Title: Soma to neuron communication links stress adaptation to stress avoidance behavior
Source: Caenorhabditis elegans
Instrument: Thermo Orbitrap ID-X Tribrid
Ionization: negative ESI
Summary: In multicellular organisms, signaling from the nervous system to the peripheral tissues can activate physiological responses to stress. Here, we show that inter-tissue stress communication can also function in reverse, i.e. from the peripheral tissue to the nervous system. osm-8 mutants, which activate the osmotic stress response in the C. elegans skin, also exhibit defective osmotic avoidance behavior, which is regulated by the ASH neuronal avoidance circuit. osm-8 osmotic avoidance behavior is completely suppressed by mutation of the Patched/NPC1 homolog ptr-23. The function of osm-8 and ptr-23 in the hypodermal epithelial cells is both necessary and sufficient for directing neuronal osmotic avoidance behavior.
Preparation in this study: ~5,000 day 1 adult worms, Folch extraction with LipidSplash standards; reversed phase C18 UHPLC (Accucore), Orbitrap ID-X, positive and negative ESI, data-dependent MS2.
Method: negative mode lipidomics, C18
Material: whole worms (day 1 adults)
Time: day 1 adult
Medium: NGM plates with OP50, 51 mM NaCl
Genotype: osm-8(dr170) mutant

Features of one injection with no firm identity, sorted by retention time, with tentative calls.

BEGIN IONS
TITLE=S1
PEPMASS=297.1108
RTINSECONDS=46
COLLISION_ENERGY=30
163.062 36
101.025 27 C4H5O3-
73.030 23 C3H5O2-
59.014 100 C2H3O2-
END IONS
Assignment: Ion formula probably C16H18NaO4-. This ion alone may not settle the call. The spectrum may be mixed.

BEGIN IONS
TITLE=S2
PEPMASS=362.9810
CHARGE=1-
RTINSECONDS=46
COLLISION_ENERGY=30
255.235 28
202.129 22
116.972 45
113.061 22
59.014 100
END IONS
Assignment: Probably not a sample metabolite as such: salt cluster ion, C8H12O8ClNa4-. The spectrum may be mixed.

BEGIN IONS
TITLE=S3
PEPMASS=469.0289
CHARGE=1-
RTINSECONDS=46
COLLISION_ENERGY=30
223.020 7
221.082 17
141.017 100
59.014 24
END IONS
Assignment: Probably not a sample metabolite as such: salt cluster ion, C12H18O12Na5-.

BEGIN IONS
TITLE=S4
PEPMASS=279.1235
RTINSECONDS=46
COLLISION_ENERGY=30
279.126 30 C15H19O5- precursor
221.082 39 C12H13O4-
171.104 44
72.015 23
59.014 100 C2H3O2-
END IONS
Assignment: Ion formula probably C15H19O5-. The spectrum may be mixed.

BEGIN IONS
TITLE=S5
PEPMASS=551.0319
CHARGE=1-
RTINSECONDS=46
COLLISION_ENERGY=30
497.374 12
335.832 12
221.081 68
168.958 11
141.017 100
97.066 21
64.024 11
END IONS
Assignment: Probably not a sample metabolite as such: salt cluster ion, C14H21O14Na6-. A better scan would help confirm this.

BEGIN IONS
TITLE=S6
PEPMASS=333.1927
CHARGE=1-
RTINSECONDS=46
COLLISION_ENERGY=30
333.193 100 C16H29O7- precursor
318.169 13
226.151 9
221.082 14
131.891 10
89.024 18 C3H5O3-
75.009 11 C2H3O3-
63.889 11
59.014 45 C2H3O2-
END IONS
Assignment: Ion formula probably C16H29O7-. A better scan would help confirm this.

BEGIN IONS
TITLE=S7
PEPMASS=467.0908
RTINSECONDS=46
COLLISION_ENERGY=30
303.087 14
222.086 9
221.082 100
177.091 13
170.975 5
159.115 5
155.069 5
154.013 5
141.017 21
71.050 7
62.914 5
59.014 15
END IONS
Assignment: No confident match or formula.

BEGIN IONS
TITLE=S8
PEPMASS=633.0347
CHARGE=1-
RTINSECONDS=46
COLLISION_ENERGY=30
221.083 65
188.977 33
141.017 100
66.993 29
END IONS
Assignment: Probably not a sample metabolite as such: salt cluster ion, C16H24O16Na7-. A better scan would help confirm this.

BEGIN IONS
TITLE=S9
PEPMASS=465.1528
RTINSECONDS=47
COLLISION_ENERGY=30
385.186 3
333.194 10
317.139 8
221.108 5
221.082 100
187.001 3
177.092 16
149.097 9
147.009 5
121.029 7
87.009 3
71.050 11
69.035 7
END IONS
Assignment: No annotation. The spectrum may be mixed.

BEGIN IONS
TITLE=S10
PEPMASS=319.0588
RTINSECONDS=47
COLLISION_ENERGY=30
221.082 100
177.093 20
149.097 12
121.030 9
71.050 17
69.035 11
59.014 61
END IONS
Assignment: Formula candidates: C12H16O8P- (score 0.81, explains 100%). If right, neutral C12H17O8P, [M-H]-. Under C12H16O8P-: peaks explained: 221.082 C12H13O4-, 177.093 C11H13O2-, 149.097 C10H13O-, 121.030 C7H5O2-, 71.050 C4H7O-, 69.035 C4H5O-, 59.014 C2H3O2-. Precursor loses H3PO4 to 221.082.

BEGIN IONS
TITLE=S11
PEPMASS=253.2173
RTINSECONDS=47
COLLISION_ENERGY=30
253.217 71 C16H29O2- precursor
209.155 100 C13H21O2-
171.103 48
129.027 9
59.014 13 C2H3O2-
END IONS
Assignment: Likely the lipid FA 16:1 (C16H30O2, [M-H]-). The spectrum may be mixed.

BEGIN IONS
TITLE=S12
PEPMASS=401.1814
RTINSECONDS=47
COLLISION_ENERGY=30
232.219 19
221.082 54 C12H13O4-
59.014 100 C2H3O2-
END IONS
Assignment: Ion formula probably C19H29O9-. The spectrum may be mixed.

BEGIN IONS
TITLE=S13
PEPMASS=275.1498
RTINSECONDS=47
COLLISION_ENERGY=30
136.362 16
102.612 15
71.014 22 C3H3O2-
59.014 100 C2H3O2-
END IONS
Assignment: Likely formula C13H24O6 ([M-H]-, ion C13H23O6-). A better scan would help confirm this. The spectrum may be mixed.

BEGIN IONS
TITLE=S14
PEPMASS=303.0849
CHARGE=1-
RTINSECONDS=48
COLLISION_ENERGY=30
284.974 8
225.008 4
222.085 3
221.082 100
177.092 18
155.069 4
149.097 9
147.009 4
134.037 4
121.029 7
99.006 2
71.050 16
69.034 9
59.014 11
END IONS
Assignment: No confident match or formula.

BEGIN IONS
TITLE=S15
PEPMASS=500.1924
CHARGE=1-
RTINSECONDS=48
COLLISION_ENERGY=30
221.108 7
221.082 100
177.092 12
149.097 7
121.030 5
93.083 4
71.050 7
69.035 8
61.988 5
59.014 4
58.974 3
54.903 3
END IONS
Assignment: Not annotated.

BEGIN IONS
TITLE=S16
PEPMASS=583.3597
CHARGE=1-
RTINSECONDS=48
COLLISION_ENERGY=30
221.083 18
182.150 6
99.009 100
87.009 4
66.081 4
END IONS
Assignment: Formula candidates: C28H56O10P- (score 0.19, explains 78%).

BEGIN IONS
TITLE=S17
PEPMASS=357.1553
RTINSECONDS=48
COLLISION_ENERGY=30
163.061 24 C6H11O5-
112.986 31
109.411 14
104.393 16
92.600 17
61.546 14
59.014 100 C2H3O2-
57.111 14
END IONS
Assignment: Composition C17H25O8-; not identified further. A better scan would help confirm this. The spectrum may be mixed.

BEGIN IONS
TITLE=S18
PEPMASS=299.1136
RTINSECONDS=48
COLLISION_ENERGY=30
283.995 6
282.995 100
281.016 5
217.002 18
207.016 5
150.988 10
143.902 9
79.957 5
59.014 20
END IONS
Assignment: Ion formula probably C14H19O7-. This ion alone may not settle the call. The spectrum may be mixed.

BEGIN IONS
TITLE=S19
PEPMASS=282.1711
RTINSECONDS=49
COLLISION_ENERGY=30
282.175 33
201.026 45
182.119 100 C10H16NO2-
127.934 29
59.014 36 C2H3O2-
END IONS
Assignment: Ion formula probably C15H24NO4-. A better scan would help confirm this. The spectrum may be mixed.

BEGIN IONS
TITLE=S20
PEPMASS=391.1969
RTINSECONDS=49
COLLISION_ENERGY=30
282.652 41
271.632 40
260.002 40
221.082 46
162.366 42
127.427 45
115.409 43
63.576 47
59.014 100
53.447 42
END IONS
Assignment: Ion formula probably C18H31O9-. Much of the strong signal is not assigned to this ion. The spectrum may be mixed.

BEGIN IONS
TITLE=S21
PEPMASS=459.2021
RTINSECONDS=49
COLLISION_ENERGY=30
270.720 8
270.027 7
221.082 100 C12H13O4-
177.093 15 C11H13O2-
106.909 8
87.009 11 C3H3O3-
71.050 16 C4H7O-
59.014 21 C2H3O2-
END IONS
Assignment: Ion formula probably C25H31O8-. The spectrum may be mixed.

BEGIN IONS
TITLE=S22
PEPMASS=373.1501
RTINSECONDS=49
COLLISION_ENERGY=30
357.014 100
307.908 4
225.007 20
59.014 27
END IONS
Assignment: Ion formula probably C17H25O9-. A better scan would help confirm this. Much of the strong signal is not assigned to this ion. The spectrum may be mixed.
